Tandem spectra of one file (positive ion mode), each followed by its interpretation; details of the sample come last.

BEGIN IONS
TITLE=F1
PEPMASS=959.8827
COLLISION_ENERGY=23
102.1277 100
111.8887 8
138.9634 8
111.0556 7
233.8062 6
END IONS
Best ion formula, uncertain: C61H116NO6+. What was isolated is the M+1 isotope of that ion. (p = 0.87). RT = 15.6 min

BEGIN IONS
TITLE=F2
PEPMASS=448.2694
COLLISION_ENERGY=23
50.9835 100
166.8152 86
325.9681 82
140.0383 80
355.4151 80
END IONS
Best ion formula, uncertain: C25H38NO6+. Some main peaks are unassigned, so the spectrum may be mixed. RT = 20.9 min

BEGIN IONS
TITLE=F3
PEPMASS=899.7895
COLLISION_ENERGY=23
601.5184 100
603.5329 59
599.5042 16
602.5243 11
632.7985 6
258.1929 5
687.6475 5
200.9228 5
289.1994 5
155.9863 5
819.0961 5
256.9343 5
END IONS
Best ion formula, uncertain: C57H104NO6+. RT = 19.7 min

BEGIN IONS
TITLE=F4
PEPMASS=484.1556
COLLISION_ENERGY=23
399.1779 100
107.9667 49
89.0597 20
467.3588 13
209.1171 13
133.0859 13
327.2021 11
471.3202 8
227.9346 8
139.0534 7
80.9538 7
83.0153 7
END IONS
No formula scored well. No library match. The spectrum may be mixed. RT = 16.5 min

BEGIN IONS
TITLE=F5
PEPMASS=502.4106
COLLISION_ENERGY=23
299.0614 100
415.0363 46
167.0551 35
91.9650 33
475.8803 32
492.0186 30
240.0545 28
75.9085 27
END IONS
Reads as siloxane background ion. A better scan would help confirm this. (p = 0.93) The spectrum may be mixed. RT = 14.0 min

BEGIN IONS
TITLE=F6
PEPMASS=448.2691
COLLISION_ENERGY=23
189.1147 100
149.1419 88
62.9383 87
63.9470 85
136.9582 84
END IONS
Best ion formula, uncertain: C25H38NO6+. Some main peaks are unassigned, so the spectrum may be mixed. RT = 21.7 min

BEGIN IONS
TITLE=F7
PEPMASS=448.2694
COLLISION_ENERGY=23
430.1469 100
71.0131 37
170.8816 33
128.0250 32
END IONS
Best ion formula, uncertain: C25H38NO6+. Some main peaks are unassigned, so the spectrum may be mixed. RT = 14.3 min

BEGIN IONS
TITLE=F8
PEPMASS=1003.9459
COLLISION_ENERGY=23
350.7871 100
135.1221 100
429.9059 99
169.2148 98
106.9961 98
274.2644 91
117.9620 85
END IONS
Best ion formula, uncertain: C64H124NO6+. What was isolated is the M+1 isotope of that ion. RT = 12.9 min

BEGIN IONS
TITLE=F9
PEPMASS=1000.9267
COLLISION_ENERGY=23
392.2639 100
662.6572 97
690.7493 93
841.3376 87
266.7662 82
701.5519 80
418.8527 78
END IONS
Best ion formula, uncertain: C64H122NO6+. Some main peaks are unassigned, so the spectrum may be mixed. RT = 12.9 min

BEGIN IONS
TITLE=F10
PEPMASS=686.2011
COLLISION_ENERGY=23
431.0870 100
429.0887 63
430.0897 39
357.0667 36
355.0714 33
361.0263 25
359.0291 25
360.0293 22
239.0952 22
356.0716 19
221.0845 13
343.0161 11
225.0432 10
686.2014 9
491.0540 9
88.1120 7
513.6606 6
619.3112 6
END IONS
No formula scored well. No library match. RT = 21.3 min

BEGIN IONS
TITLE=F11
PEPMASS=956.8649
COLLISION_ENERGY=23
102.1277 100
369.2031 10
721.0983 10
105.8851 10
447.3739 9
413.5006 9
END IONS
Best ion formula, uncertain: C61H114NO6+. (p = 0.74). RT = 16.2 min

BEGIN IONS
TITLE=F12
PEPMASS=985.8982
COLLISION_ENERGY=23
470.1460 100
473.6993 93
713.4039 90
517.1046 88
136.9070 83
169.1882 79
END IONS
Best ion formula, uncertain: C63H118NO6+. What was isolated is the M+1 isotope of that ion. RT = 21.7 min

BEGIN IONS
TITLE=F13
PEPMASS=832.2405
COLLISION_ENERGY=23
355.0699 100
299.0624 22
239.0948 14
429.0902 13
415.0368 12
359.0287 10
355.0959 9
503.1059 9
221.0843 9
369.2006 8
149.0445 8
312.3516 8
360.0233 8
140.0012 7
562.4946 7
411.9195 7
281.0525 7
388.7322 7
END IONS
Reads as siloxane background ion. A better scan would help confirm this. (p = 0.93). RT = 15.8 min

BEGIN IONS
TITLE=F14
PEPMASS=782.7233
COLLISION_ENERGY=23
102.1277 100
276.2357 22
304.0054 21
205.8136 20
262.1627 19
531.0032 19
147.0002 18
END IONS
Best ion formula, uncertain: C48H96NO6+. RT = 13.5 min

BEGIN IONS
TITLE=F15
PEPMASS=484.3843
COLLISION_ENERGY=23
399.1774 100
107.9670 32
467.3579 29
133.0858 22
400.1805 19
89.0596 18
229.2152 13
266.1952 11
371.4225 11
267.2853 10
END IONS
C24H54NO8+; most likely C24H50O8 as [M+NH4]+. No structure assigned. The spectrum may be mixed. RT = 14.9 min

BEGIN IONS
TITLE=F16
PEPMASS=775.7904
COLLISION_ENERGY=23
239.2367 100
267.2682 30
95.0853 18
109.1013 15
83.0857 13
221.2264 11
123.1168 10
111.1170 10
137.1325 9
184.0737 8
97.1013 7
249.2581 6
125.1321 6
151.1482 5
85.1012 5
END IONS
No formula scored well. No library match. RT = 13.6 min

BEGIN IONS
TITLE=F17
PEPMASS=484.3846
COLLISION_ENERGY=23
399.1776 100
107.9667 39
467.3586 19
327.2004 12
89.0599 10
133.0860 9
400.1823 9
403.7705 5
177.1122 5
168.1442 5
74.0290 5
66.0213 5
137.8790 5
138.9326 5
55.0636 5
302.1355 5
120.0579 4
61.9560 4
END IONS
C24H54NO8+; most likely C24H50O8 as [M+NH4]+. No structure assigned. The spectrum may be mixed. RT = 17.4 min

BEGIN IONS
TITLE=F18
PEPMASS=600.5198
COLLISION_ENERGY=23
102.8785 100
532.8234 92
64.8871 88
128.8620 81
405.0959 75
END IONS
Reads as inorganic or metal-containing ion. (p = 0.65). RT = 20.5 min

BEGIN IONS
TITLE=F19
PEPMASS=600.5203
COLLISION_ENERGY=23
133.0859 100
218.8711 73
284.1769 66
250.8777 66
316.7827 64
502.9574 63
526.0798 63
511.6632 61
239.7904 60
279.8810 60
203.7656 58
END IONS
Reads as inorganic or metal-containing ion. (p = 0.65). RT = 19.6 min

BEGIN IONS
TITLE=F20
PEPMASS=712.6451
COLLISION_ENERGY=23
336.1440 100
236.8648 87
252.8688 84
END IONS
Best ion formula, uncertain: C43H86NO6+. RT = 17.7 min

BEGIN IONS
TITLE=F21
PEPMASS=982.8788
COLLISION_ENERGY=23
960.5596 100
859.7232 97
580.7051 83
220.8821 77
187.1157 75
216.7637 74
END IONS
Best ion formula, uncertain: C63H116NO6+. A better scan would help confirm this. Some main peaks are unassigned, so the spectrum may be mixed. RT = 21.8 min

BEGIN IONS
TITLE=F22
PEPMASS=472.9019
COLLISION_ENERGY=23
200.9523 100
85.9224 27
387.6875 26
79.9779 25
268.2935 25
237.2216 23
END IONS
Reads as inorganic or metal-containing ion. (p = 0.65). RT = 22.0 min

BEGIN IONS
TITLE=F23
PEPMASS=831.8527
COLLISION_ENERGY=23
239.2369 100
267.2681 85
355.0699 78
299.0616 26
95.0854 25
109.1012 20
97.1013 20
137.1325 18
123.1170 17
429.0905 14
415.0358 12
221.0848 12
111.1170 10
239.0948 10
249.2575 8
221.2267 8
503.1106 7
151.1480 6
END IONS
No formula scored well. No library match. RT = 14.4 min

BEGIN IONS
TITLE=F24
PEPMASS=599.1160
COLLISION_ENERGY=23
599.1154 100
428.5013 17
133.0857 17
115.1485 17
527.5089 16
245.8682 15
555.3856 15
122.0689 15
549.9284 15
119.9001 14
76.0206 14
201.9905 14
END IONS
Best ion formula, uncertain: C30H24NaO12+. The spectrum may be mixed. RT = 21.9 min

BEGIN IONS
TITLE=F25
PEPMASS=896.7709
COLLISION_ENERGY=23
599.5031 100 C39H67O4+
601.5190 12 C39H69O4+
597.4879 11 C39H65O4+
600.5042 7
879.7440 7 C57H99O6+ (NH3 lost)
263.2374 5 C18H31O+
833.8981 5
859.4192 4
755.8193 4
END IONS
Best ion formula, uncertain: C57H102NO6+. RT = 13.8 min

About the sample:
Sample origin: Homo sapiens
MS platform: Thermo Orbitrap Exploris 240
Preparation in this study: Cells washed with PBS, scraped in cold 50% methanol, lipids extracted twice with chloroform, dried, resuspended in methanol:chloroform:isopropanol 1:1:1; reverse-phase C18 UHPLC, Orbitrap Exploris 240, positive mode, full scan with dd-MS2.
Treatment: mock infection
Strain: HFF-hTERT fibroblasts
Material: cultured fibroblast cells
Time: 24 hours post infection
Run details: infection status: Uninfected
Title: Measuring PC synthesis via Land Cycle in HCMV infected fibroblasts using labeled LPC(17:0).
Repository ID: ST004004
